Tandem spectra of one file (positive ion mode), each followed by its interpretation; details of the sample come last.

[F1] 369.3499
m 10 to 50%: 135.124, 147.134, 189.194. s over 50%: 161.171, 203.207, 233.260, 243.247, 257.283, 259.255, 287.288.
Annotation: Composition C27H45+; not identified further. This scan alone may not settle the call. Much of the strong signal is not assigned to this ion. Retention time: 27.9 min.

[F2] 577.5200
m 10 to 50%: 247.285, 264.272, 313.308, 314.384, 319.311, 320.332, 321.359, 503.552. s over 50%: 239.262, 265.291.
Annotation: Composition C37H69O4+; not identified further. This scan alone may not settle the call. Retention time: 27.9 min.

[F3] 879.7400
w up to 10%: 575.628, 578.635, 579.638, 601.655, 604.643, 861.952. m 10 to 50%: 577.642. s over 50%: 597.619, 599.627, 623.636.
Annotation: Composition C55H100NaO6+; not identified further. This scan alone may not settle the call. Retention time: 27.8 min.

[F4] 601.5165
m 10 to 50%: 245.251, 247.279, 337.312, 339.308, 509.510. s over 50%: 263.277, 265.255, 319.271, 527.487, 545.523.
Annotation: Best ion formula, uncertain: C39H69O4+. This scan alone may not settle the call. Much of the strong signal is not assigned to this ion. Retention time: 27.8 min.

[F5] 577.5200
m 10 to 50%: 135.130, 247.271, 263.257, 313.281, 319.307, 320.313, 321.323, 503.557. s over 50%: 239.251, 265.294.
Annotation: Composition C37H69O4+; not identified further. This scan alone may not settle the call. Retention time: 27.7 min.

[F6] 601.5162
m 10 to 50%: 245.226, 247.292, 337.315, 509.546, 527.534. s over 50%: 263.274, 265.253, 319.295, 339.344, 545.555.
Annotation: Best ion formula, uncertain: C39H69O4+. Retention time: 27.9 min.

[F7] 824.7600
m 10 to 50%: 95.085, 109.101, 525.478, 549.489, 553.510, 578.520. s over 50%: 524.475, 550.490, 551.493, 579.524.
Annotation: Best ion formula, uncertain: C51H100NO6+. What was isolated is the M+2 isotope of that ion. Retention time: 27.8 min.

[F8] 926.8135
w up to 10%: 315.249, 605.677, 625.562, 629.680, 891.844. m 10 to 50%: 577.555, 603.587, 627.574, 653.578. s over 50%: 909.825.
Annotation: Best ion formula, uncertain: C59H108NO6+. Retention time: 28.0 min.

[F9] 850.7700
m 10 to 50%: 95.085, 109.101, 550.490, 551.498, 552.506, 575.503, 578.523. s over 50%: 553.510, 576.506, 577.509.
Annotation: Best ion formula, uncertain: C53H102NO6+. What was isolated is the M+2 isotope of that ion. Retention time: 27.8 min.

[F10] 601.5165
m 10 to 50%: 95.085 [C7H11+], 97.101 [C7H13+], 109.101 [C8H13+], 121.101 [C9H13+], 123.117 [C9H15+], 135.117 [C10H15+], 149.132 [C11H17+], 263.237 [C18H31O+], 265.252 [C18H33O+]. s over 50%: 601.518 [C39H69O4+ (precursor)].
Annotation: Ion C39H69O4+, likely [M+H-H2O]+ of C39H70O5; structure open. Retention time: 27.7 min.

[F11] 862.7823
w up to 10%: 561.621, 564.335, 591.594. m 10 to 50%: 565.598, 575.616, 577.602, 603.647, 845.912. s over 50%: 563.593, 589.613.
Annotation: Composition C54H104NO6+; not identified further. This scan alone may not settle the call. Retention time: 28.0 min.

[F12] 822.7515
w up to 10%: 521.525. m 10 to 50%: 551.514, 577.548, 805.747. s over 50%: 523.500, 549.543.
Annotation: Best ion formula, uncertain: C51H100NO6+. This scan alone may not settle the call. Retention time: 27.8 min.

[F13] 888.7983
w up to 10%: 575.547, 590.301, 615.558, 617.589, 853.814. m 10 to 50%: 591.568 [C39H75O3+], 601.588 [C41H77O2+], 603.584, 871.822. s over 50%: 589.575.
Annotation: Best ion formula, uncertain: C56H106NO6+. Retention time: 28.0 min.

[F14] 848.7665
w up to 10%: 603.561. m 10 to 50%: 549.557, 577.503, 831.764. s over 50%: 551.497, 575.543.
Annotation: Composition C53H102NO6+; not identified further. This scan alone may not settle the call. Retention time: 27.8 min.

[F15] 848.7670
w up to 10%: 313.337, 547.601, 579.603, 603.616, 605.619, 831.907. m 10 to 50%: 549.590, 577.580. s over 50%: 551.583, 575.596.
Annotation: Best ion formula, uncertain: C53H102NO6+. This scan alone may not settle the call. Retention time: 28.0 min.

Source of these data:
Instrument: LTQ Velos ETD
Method: LC-MS/MS lipidomics, positive mode
Run type: pooled QC
Project: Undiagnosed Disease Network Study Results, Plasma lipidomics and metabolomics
